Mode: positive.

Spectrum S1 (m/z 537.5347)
281.2945 [2820] <C18H37N2+>, 282.2784 [10000] <C18H36NO+>, 283.2827 [551], 299.3050 [2141] <C18H39N2O+>, 537.5375 [495] <precursor>
Result: Tentatively N-[2-(hexadecanoylamino)ethyl]hexadecanamide, CCCCCCCCCCCCCCCC(=O)NCCNC(=O)CCCCCCCCCCCCCCC or a related isomer (C34H68N2O2, [M+H]+). Class: Fatty Acyls. tR 296 s.
Chance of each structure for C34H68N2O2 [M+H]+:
- N-[2-(hexadecanoylamino)ethyl]hexadecanamide, CCCCCCCCCCCCCCCC(=O)NCCNC(=O)CCCCCCCCCCCCCCC (0.68)
- none of these (0.32)

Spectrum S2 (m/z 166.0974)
83.0605 [748] <C4H7N2+ loss of C4H5NO>, 84.0443 [336], 84.9598 [4370], 87.0442 [311], 102.9703 [1027], 107.0603 [514] <C6H7N2+ loss of C2H5NO>, 120.0808 [1511], 120.9810 [472], 124.0870 [10000] <C6H10N3+ loss of C2H2O>, 125.0710 [924] <C6H9N2O+ loss of C2H3N>, 125.0821 [665], 143.9970 [288], 148.0869 [981] <C8H10N3+ loss of H2O>, 166.0974 [3677] <precursor>
Result: Ion C8H12N3O+, likely [M+H]+ of C8H11N3O; structure open. tR 298 s.

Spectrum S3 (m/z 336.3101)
57.0704 [2800] <C4H9+>, 71.0858 [2524] <C5H11+>, 80.9481 [1547], 82.9449 [318], 85.1012 [1646] <C6H13+>, 89.0598 [10000], 95.0856 [249], 107.0707 [335], 133.0857 [2551], 151.0965 [7471] <C6H15O4+>, 319.2834 [1495] <C18H39O4+ loss of NH3>
Result: Likely Triethylene Glycol Monododecyl Ether, CCCCCCCCCCCCOCCOCCOCCO or a close isomer (C18H38O4, [M+NH4]+). Class: Organooxygen compounds. tR 298 s.
Chance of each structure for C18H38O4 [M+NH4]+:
- Triethylene Glycol Monododecyl Ether, CCCCCCCCCCCCOCCOCCOCCO (0.79)
- 2-[2-[2-(10-methylundecoxy)ethoxy]ethoxy]ethanol, CC(C)CCCCCCCCCOCCOCCOCCO (0.03)
- none of these (0.18)

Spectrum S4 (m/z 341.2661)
60.0445 [370], 73.0286 [351] <C3H5O2+>, 80.9479 [1461], 81.0700 [703] <C6H9+>, 82.9449 [446], 87.0441 [1340] <C4H7O2+>, 91.0543 [518] <C7H7+>, 95.0856 [486] <C7H11+>, 109.0648 [2822] <C7H9O+>, 117.0700 [369], 119.0859 [385] <C9H11+>, 131.0857 [589], 133.1011 [418] <C10H13+>, 341.2669 [10000] <precursor>
Result: Tentatively Triethylene Glycol Monododecyl Ether, CCCCCCCCCCCCOCCOCCOCCO or a related isomer (C18H38O4, [M+Na]+). Class: Organooxygen compounds. This ion alone may not settle the call. tR 298 s.

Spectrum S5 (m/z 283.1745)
57.0704 [471] <C4H9+>, 71.0858 [468] <C5H11+>, 73.0286 [2355] <C3H5O2+>, 80.9481 [953], 87.0441 [1129] <C4H7O2+>, 89.0598 [10000] <C4H9O2+ (*CCOCCO)>, 129.0700 [381], 133.0860 [5747] <C6H13O3+ (*CCOCCOCCO)>, 177.1122 [994] <C8H17O4+ (*CCOCCOCCOCCO)>, 239.1494 [1774] <C10H23O6+ loss of C2H4O>, 242.2473 [854], 242.2840 [925], 265.1948 [788], 283.1750 [630] <precursor>
Result: [M+H]+ of C12H26O7, probably Hexaethylene glycol, OCCOCCOCCOCCOCCOCCO. Class: Organooxygen compounds. tR 299 s.
Chance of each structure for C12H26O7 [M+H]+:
- Hexaethylene glycol, OCCOCCOCCOCCOCCOCCO (0.87)
- none of these (0.13)

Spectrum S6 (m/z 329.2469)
81.0700 [3076] <C6H9+>, 91.0542 [4163] <C7H7+>, 93.0699 [3254] <C7H9+>, 95.0856 [3228] <C7H11+>, 117.0698 [10000] <C9H9+>, 119.0855 [3516] <C9H11+>, 121.1011 [3054] <C9H13+>, 129.0698 [4165] <C10H9+>, 131.0855 [6606] <C10H11+>, 145.1012 [3958] <C11H13+>, 159.1168 [4585] <C12H15+>, 265.1945 [3093] <C20H25+ loss of C2H8O2>, 283.2047 [5112] <C20H27O+ loss of C2H6O>, 329.2472 [9810] <precursor>
Result: A weak lead: FA 20:5;O ethyl ester, C22H34O3, [M+H-H2O]+. tR 300 s.

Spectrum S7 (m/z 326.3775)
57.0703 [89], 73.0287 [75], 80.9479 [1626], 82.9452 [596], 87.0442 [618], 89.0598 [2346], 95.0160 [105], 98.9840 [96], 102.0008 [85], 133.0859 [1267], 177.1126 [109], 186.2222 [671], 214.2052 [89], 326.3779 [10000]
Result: Tentative composition C22H48N+. tR 300 s.

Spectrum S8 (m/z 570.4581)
57.0703 [3569] <C4H9+>, 64.9781 [467], 71.0857 [3569] <C5H11+>, 73.0286 [6255] <C3H5O2+>, 80.9483 [771], 85.1012 [2876] <C6H13+>, 87.0441 [382], 89.0597 [10000] <C4H9O2+>, 133.0858 [6489] <C6H13O3+>, 177.1130 [2426] <C8H17O4+>, 303.0501 [386], 371.2297 [777], 493.9768 [374], 498.9071 [428]
Result: Tentatively CCCCCCCCCCCCCOCCOCCOCCOCCOCCOCCOCCOCCO or a related isomer (C29H60O9, [M+NH4]+). Class: Organooxygen compounds. tR 301 s.
Chance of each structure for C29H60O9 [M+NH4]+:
- CCCCCCCCCCCCCOCCOCCOCCOCCOCCOCCOCCOCCO (0.54)
- CC(C)CCCCCCCCCCOCCOCCOCCOCCOCCOCCOCCOCCO (0.05)
- CCCCCCCCCCCC(C)OCCOCCOCCOCCOCCOCCOCCOCCO (0.04)
- none of these (0.37)

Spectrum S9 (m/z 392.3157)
57.0704 [880] <C4H9+>, 71.0858 [1528] <C5H11+>, 80.9478 [1302], 82.9451 [247], 149.0233 [10000] <C8H5O3+>, 150.0266 [1404], 167.0342 [1006]
Result: Composition C24H42NO3+; not identified further. A better scan would help confirm this. tR 301 s.

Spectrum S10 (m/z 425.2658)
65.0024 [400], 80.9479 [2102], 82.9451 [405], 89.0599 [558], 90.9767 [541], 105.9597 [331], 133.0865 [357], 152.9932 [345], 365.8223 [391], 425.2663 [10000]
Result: Low-mass fragments fit 133.0865 C6H13O3+, 89.0599 C4H9O2+. Often a marker: 133.0865 (polyethylene glycol unit), 89.0599 (polyethylene glycol unit); isomers are possible. tR 302 s.

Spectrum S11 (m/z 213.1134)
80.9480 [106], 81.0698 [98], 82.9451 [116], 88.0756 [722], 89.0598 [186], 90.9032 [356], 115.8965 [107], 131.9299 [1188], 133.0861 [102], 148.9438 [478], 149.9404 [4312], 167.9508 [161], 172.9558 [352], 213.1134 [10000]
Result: Reads as inorganic or metal-containing ion. A better scan would help confirm this. tR 303 s.

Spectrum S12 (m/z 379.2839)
50.9034 [593], 64.9778 [658], 69.0702 [1704] <C5H9+>, 80.9480 [2957], 81.0699 [894] <C6H9+>, 82.9452 [1615], 97.0884 [747], 107.0844 [746], 133.0854 [728], 177.1272 [851] <C12H17O+>, 179.1433 [706] <C12H19O+>, 319.2607 [883], 347.2574 [10000] <C22H35O3+ loss of CH4O>, 379.2835 [3568] <precursor>
Result: Tentative composition C23H39O4+. tR 304 s.
Chance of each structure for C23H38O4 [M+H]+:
- COC1(OC)CCC2(C)C(CCC3C2CCC2(C)C(OC(C)=O)CCC32)C1 (0.18)
- COC1(C)CCC2C3CCC4CC5(CCC4(CO)C3CCC21C)OCCO5 (0.09)
- COC1(OC)CCC2(C)C(CCC3C2CCC2(C)C3CCC23OCCO3)C1 (0.07)
- none of these (0.66)

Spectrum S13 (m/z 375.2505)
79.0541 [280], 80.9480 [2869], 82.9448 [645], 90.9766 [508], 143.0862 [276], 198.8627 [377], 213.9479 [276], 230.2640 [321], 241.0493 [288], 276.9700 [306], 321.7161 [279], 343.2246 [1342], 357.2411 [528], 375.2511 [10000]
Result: Tentative composition C23H35O4+. A better scan would help confirm this. tR 304 s.

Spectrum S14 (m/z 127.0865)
59.0609 [5924] <C2H7N2+ loss of C4H4O>, 68.0498 [1612] <C4H6N+ loss of C2H5NO>, 69.0339 [2518] <C4H5O+ loss of C2H6N2>, 81.0336 [3583] <C5H5O+ loss of CH6N2>, 82.0652 [7361] <C5H8N+ loss of CH3NO>, 84.0444 [1180] <C4H6NO+ loss of C2H5N>, 85.0397 [3013] <C3H5N2O+ loss of C3H6>, 85.0760 [3188] <C4H9N2+ loss of C2H2O>, 86.0600 [1381] <C4H8NO+ loss of C2H3N>, 86.0965 [1171], 100.0757 [1303] <C5H10NO+ loss of HCN>, 109.0284 [10000], 110.0601 [1051] <C6H8NO+ loss of NH3>, 127.0867 [6996] <precursor>
Result: Ion C6H11N2O+, likely [M+H]+ of C6H10N2O; structure open. tR 305 s.
Chance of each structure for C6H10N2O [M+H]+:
- 2,4-dimethyl-4,5-dihydro-1H-pyrimidin-6-one, CC1=NC(C)CC(=O)N1 (0.51)
- 2,5-dimethyl-4,5-dihydro-1H-pyrimidin-6-one, CC1=NCC(C)C(=O)N1 (0.12)
- 2-methyl-1,4,5,6-tetrahydro-1,3-diazepin-7-one, CC1=NCCCC(=O)N1 (0.05)
- none of these (0.32)

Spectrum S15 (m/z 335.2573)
63.0589 [450], 80.9481 [4863], 82.9452 [701], 90.9767 [499], 95.0855 [833] <C7H11+>, 107.0853 [479] <C8H11+>, 109.0649 [503] <C7H9O+>, 137.0959 [1937] <C9H13O+>, 151.1121 [5273] <C10H15O+>, 165.1271 [3706] <C11H17O+>, 261.2203 [757] <C18H29O+ loss of C3H6O2>, 289.2155 [4385] <C19H29O2+ loss of C2H6O>, 303.2310 [758] <C20H31O2+ loss of CH4O>, 335.2580 [10000] <precursor>
Result: Tentative composition C21H35O3+. tR 305 s.

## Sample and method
Source given for the study: environmental samples
Instrument: Q Exactive
Study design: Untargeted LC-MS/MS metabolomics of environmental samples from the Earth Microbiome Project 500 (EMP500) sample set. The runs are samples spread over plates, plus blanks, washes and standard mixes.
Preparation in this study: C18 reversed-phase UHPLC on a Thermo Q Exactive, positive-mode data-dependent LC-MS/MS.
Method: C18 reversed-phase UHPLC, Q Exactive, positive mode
Project: EMP 500 Metabolomics
Keywords: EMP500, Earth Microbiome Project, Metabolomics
